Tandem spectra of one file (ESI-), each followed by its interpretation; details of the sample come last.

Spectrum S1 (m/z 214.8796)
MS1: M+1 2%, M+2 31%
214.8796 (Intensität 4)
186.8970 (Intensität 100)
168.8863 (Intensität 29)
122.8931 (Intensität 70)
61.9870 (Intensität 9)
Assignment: Reads as inorganic or metal-containing ion. It comes off at 1 s. CE 30.

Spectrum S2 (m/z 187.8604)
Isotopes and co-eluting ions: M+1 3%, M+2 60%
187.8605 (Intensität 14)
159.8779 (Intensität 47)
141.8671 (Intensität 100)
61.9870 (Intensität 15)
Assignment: Reads as inorganic or metal-containing ion. It comes off at 1 s. CE 30.

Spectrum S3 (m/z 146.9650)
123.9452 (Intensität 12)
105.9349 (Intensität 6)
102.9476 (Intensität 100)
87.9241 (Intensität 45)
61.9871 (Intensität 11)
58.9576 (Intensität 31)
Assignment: Reads as inorganic or metal-containing ion. It comes off at 1 s. CE 30.

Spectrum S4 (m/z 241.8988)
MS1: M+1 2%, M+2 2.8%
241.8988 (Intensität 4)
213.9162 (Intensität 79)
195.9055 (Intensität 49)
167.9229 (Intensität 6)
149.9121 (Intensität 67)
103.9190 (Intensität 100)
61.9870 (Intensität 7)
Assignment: Reads as inorganic or metal-containing ion. It comes off at 1 s. CE 30.

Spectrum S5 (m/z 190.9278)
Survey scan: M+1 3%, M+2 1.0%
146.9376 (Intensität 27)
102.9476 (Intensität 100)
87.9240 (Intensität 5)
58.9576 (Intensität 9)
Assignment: Reads as inorganic or metal-containing ion. It comes off at 1 s. CE 30.

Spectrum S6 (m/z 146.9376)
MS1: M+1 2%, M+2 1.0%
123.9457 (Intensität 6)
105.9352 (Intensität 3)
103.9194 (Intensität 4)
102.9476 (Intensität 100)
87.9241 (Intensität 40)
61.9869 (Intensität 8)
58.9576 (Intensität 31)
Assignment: Reads as inorganic or metal-containing ion. It comes off at 2 s. CE 30.

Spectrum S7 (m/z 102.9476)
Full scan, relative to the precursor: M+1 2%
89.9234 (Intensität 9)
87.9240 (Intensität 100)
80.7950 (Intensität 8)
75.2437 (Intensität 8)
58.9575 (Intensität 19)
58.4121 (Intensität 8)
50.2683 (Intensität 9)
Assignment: Reads as inorganic or metal-containing ion. A better scan would help confirm this. It comes off at 2 s. CE 30.

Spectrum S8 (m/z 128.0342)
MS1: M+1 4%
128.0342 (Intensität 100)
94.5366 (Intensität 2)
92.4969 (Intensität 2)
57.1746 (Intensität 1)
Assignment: Best ion formula, uncertain: C5H6NO3-. A better scan would help confirm this. It comes off at 2 s. CE 30.

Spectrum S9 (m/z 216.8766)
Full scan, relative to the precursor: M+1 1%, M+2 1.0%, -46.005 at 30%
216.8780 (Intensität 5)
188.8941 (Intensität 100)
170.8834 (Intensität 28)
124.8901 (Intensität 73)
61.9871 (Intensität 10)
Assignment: Reads as inorganic or metal-containing ion. It comes off at 2 s. CE 30.

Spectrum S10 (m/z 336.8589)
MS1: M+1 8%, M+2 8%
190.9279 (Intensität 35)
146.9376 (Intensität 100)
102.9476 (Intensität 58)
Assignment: Reads as inorganic or metal-containing ion. It comes off at 3 s. CE 30.

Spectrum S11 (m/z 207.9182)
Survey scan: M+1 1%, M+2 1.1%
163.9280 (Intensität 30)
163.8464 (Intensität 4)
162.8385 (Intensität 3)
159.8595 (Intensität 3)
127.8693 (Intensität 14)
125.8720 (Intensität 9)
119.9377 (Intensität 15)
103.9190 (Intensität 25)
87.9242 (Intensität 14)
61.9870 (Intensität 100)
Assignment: Reads as inorganic or metal-containing ion. It comes off at 3 s. CE 30.

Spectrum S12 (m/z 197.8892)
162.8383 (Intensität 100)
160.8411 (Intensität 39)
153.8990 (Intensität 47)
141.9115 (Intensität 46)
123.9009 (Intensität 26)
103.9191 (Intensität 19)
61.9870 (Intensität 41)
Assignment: Reads as inorganic or metal-containing ion. It comes off at 3 s. CE 30.

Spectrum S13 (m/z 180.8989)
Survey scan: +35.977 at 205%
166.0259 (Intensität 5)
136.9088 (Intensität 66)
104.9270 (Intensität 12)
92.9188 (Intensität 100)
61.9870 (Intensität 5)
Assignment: Reads as inorganic or metal-containing ion. It comes off at 3 s. CE 30.

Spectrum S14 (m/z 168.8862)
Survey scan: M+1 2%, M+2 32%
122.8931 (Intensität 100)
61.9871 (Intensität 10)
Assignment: Reads as inorganic or metal-containing ion. A better scan would help confirm this. It comes off at 3 s. CE 30.

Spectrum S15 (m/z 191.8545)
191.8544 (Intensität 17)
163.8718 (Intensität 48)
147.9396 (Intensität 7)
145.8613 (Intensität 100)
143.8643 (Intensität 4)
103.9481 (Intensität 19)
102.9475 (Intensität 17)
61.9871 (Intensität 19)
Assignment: Reads as inorganic or metal-containing ion. It comes off at 3 s. CE 30.

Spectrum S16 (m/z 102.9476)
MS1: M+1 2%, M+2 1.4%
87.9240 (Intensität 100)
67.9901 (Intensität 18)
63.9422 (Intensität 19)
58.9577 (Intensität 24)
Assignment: Reads as inorganic or metal-containing ion. It comes off at 5 s. CE 30.

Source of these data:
Species: Arabidopsis thaliana
Acquired on: Thermo Q Exactive HF hybrid Orbitrap
This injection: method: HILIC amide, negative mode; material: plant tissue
Project: Arabidopsis Nit1 knockout metabolomics
